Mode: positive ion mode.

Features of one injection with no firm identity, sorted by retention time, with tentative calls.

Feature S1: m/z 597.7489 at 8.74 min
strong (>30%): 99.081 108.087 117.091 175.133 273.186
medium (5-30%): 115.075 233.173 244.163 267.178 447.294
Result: Fragments with one fitting formula: 117.091 C6H13O2+, 115.075 C6H11O2+, 99.081 C6H11O+.

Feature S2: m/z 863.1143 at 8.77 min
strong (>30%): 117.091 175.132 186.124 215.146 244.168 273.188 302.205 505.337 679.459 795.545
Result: Fragments with one fitting formula: 117.091 C6H13O2+.

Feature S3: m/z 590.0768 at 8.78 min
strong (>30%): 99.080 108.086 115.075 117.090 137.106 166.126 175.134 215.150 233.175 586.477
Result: No confident match or formula.

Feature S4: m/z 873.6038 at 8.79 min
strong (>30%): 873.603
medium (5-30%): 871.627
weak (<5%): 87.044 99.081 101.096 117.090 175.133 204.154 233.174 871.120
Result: Fragments with one fitting formula: 101.096 C6H13O+, 99.081 C6H11O+, 87.044 C4H7O2+.

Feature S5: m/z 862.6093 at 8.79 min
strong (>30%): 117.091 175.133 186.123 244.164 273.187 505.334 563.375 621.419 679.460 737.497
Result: Fragments with one fitting formula: 117.091 C6H13O2+.

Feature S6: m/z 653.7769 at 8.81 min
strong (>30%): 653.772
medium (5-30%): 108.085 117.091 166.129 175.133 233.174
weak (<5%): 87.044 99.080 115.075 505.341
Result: Fragments with one fitting formula: 117.091 C6H13O2+, 115.075 C6H11O2+, 87.044 C4H7O2+.

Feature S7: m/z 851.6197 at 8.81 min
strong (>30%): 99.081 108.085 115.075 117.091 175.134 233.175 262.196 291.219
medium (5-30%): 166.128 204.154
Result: Fragments with one fitting formula: 117.091 C6H13O2+, 99.081 C6H11O+.

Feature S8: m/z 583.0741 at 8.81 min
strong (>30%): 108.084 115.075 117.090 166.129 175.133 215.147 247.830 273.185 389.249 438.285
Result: Not annotated.

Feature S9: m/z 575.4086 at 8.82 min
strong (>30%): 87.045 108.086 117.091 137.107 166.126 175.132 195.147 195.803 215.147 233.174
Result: Fragments with one fitting formula: 137.107 C8H13N2+, 117.091 C6H13O2+, 87.045 C4H7O2+.

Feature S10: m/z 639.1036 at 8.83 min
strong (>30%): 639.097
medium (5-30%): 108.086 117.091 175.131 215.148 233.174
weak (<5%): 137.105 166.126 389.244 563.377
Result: Fragments with one fitting formula: 117.091 C6H13O2+.

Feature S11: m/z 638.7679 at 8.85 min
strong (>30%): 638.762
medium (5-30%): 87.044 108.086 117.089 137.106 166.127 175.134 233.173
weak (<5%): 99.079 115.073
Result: Fragments with one fitting formula: 87.044 C4H7O2+.

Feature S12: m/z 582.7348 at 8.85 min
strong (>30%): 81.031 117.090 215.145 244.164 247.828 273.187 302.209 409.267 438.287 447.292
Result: Not annotated.

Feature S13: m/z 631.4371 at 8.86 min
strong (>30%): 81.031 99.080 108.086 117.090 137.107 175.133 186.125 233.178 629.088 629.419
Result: Fragments with one fitting formula: 137.107 C8H13N2+.

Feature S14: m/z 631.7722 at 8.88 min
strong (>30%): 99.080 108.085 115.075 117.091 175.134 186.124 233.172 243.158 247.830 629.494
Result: Fragments with one fitting formula: 117.091 C6H13O2+, 99.080 C6H11O+.

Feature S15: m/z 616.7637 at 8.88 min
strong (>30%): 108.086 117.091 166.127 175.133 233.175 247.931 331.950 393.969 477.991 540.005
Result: Reads as inorganic or metal-containing ion. A better scan would help confirm this. Estimated probability 0.78.
